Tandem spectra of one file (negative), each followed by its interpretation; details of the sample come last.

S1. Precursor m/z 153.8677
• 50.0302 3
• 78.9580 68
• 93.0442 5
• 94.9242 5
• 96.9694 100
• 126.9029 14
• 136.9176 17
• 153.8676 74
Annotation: Reads as inorganic or metal-containing ion. tR 1.9 min. Collision energy 40.

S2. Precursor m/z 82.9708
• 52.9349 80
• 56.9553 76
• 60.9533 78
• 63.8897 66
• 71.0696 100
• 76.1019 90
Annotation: Reads as inorganic or metal-containing ion. tR 1.9 min. Collision energy 40.

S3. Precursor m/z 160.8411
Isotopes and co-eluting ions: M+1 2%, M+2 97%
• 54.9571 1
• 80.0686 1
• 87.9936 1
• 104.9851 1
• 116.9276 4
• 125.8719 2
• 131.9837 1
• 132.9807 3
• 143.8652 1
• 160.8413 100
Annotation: Reads as inorganic or metal-containing ion. tR 1.9 min. Collision energy 40.

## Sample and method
Organism: Homo sapiens
Mass spectrometer: Thermo Orbitrap Exploris 120
Run details: material: whole blood; method: negative ion mode, C18; chromatography: Reversed phase; ACQUITY UPLC BEH C18 (100 x 2.1mm,1.7um)
Title: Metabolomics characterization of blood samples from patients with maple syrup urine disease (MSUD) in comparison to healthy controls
